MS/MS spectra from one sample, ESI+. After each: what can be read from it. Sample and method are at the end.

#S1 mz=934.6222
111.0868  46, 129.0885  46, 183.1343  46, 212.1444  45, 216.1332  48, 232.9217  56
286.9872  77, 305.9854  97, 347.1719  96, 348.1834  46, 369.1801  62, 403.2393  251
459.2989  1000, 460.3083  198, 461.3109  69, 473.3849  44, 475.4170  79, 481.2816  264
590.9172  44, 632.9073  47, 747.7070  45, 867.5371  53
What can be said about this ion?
Best ion formula, uncertain: C56H90NO6P2+. Another ion of the same compound would help confirm this. RT = 9.7 min

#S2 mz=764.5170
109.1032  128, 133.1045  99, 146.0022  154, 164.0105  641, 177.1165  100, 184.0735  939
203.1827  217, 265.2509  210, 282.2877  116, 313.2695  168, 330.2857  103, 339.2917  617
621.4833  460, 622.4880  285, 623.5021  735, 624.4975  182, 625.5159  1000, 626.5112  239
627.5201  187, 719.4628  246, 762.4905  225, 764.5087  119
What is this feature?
Neutral losses: C2H8NO4P to 623.5021. Best ion formula, uncertain: C43H75NO8P+. RT = 13.2 min

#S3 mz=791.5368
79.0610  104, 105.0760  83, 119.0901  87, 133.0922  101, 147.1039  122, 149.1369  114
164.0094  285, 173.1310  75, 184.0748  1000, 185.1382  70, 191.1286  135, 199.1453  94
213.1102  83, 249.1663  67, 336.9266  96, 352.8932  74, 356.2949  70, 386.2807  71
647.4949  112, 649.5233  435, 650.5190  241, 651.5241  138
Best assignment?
Composition C45H77NO8P+; not identified further. The selected precursor is its M+1 isotope peak. RT = 9.7 min

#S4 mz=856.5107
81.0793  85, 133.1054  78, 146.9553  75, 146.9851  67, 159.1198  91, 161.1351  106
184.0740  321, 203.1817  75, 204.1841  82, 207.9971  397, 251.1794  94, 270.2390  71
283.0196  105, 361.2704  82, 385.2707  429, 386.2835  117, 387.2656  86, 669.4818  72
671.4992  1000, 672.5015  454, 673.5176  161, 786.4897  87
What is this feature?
A weak lead: PS 42:10, C48H74NO10P, [M+H]+. Another ion of the same compound would help confirm this. RT = 13.2 min

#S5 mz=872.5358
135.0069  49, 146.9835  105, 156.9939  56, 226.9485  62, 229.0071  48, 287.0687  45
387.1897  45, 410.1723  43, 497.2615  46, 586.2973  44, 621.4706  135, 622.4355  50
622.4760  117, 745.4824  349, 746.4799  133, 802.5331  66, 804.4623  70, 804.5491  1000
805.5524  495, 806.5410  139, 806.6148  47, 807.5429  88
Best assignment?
Best ion formula, uncertain: C47H80NNaO10P+. Another ion of the same compound would help confirm this. RT = 13.1 min

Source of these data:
Source: Mus musculus
Acquired on: maXis 4G
Sample metadata: treatment: taurocholic acid gavage; material: liver; extract: methanol-water (7:3)
Data set: Bile acids gavage experiment
Tags: bile acids, mice
